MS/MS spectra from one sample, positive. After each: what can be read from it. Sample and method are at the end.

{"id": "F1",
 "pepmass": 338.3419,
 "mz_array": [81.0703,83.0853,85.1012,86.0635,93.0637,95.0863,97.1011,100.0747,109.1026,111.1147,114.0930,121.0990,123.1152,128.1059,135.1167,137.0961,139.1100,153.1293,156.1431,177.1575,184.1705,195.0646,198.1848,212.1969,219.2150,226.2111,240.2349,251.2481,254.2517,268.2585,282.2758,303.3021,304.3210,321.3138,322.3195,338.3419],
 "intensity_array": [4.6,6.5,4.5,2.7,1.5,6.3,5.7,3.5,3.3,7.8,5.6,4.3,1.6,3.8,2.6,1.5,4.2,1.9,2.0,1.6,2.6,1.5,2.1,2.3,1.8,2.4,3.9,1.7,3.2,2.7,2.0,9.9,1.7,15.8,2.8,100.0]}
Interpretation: Ion formula C22H44NO+; adduct and structure open. A better scan would help confirm this. Eluted at 8.2 min.

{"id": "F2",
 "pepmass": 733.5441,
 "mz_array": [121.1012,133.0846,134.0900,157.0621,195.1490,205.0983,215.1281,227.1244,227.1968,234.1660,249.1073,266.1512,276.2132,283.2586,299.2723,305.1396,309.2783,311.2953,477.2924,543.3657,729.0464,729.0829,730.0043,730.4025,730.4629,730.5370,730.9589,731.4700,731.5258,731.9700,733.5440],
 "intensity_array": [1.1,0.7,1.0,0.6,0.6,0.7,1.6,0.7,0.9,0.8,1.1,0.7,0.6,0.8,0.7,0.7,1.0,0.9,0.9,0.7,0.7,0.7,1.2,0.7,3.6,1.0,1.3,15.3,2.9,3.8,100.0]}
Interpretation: Tentative composition C38H78NaO11+. This ion alone may not settle the call. Eluted at 8.2 min.

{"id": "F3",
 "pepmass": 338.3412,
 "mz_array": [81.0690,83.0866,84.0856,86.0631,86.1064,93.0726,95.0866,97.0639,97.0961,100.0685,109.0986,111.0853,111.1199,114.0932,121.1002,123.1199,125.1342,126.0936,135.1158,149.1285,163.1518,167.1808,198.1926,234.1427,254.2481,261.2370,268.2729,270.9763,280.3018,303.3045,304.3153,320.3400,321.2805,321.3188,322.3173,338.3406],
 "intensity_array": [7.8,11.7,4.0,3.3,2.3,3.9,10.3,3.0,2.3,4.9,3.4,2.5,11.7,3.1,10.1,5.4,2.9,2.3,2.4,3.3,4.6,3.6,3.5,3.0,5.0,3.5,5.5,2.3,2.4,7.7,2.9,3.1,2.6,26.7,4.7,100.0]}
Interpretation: Ion formula C22H44NO+; adduct and structure open. Eluted at 8.3 min.

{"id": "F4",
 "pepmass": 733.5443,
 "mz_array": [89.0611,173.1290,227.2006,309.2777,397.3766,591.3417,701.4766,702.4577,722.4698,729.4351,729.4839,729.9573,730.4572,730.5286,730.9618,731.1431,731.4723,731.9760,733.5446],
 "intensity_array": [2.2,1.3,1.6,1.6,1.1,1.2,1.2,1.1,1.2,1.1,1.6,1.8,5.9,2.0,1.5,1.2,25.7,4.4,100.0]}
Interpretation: Tentative composition C38H78NaO11+. This ion alone may not settle the call. Eluted at 8.3 min.

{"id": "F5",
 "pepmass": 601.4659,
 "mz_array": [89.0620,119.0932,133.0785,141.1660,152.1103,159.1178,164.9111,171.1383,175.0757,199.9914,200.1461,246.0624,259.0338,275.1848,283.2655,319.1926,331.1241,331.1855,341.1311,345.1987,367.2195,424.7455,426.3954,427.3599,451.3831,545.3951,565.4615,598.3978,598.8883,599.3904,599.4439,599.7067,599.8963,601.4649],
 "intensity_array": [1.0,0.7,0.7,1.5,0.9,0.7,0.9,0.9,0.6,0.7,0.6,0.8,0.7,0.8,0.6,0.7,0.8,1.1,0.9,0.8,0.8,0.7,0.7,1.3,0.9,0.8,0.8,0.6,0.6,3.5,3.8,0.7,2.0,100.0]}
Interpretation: Tentative composition C32H66NaO8+. This ion alone may not settle the call. Eluted at 8.3 min.

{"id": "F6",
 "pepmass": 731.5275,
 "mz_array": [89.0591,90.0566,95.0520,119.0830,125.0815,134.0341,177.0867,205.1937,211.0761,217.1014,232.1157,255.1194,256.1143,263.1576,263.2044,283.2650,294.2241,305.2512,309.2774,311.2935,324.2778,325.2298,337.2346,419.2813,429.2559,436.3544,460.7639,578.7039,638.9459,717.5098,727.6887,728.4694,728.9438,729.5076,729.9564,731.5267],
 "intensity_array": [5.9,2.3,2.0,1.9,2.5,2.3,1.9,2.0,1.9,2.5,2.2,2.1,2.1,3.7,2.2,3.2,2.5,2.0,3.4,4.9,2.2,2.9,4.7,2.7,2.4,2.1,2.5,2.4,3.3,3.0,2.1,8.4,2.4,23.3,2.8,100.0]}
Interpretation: Small ions: 125.0815 C5H9N4+, 89.0591 C4H9O2+. Commonly read as 89.0591 (polyethylene glycol unit), though other structures fit. Eluted at 8.4 min.

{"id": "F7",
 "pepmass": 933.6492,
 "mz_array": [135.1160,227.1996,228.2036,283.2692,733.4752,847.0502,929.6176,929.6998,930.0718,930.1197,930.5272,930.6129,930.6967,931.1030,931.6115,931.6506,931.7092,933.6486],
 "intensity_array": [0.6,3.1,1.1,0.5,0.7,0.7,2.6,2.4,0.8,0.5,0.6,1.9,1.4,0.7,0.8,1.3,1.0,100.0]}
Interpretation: Tentative composition C48H94NaO15+. This ion alone may not settle the call. Eluted at 8.6 min.

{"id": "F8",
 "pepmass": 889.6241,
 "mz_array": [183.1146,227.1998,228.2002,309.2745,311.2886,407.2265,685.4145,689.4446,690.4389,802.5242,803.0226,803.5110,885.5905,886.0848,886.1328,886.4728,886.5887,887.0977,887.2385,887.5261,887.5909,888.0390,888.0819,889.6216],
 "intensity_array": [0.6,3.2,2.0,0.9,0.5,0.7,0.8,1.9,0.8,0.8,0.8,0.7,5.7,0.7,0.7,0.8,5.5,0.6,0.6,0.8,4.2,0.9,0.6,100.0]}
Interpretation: Tentative composition C46H90NaO14+. A better scan would help confirm this. Eluted at 8.6 min.

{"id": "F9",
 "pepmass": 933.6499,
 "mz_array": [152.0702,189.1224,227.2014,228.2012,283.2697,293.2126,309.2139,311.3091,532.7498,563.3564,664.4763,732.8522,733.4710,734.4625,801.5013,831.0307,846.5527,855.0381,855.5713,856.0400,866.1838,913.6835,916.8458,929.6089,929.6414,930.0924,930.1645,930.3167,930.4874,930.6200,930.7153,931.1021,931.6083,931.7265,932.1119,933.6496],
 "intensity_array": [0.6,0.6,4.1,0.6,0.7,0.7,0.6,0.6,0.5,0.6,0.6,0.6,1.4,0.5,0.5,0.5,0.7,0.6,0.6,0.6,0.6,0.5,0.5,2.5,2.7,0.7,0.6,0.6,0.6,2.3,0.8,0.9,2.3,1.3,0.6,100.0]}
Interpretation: Tentative composition C48H94NaO15+. This ion alone may not settle the call. Eluted at 8.6 min.

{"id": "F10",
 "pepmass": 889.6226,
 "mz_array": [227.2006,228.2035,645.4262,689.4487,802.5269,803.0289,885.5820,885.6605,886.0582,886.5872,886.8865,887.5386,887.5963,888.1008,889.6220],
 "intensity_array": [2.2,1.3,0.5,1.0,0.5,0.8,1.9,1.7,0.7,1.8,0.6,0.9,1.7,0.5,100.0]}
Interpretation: Tentative composition C46H90NaO14+. A better scan would help confirm this. Eluted at 8.6 min.

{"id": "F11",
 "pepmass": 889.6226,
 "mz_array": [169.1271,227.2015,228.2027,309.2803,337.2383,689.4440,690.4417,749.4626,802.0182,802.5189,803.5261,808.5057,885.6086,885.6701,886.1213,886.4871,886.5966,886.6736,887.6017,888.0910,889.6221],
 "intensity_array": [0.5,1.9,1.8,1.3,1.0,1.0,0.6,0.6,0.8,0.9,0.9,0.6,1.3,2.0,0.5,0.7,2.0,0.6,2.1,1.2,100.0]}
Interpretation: Tentative composition C46H90NaO14+. A better scan would help confirm this. Eluted at 8.7 min.

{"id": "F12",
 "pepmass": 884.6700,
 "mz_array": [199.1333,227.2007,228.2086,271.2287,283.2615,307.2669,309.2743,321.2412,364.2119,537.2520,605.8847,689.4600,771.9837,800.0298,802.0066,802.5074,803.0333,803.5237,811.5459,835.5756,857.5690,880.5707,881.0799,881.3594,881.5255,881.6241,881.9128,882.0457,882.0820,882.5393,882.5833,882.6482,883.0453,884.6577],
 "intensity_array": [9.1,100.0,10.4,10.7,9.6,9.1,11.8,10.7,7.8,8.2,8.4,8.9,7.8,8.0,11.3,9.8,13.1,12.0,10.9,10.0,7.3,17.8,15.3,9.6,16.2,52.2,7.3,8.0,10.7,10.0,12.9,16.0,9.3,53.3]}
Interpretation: Tentative composition C46H94NO14+. A better scan would help confirm this. Eluted at 8.7 min.

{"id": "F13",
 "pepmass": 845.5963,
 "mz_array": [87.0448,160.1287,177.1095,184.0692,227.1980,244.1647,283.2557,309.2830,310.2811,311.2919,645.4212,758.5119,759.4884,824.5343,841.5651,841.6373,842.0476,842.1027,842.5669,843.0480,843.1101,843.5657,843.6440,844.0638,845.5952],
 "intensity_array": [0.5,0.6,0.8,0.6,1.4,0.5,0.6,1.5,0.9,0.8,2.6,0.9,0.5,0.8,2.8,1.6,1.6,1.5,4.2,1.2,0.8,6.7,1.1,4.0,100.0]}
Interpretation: Tentative composition C44H86NaO13+. A better scan would help confirm this. Eluted at 8.7 min.

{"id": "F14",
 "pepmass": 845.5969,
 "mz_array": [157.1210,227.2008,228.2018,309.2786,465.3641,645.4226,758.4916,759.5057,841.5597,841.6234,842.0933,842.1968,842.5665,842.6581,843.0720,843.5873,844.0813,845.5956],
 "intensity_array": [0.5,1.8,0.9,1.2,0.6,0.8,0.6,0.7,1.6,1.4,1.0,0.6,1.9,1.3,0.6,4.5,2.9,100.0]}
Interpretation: Tentative composition C44H86NaO13+. A better scan would help confirm this. Eluted at 8.7 min.

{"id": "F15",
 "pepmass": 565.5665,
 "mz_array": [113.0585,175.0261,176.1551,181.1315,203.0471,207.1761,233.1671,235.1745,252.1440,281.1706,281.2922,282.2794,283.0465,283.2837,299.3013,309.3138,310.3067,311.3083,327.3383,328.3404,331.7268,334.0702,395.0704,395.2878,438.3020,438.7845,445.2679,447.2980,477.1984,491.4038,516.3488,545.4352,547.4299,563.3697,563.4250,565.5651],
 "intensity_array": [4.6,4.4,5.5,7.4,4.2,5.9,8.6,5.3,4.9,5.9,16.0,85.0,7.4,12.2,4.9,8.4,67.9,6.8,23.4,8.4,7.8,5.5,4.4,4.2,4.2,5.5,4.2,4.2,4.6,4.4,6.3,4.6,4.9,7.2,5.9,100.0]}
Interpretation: Ion C36H73N2O2+, likely [M+H]+ of C36H72N2O2; structure open. Eluted at 8.7 min.
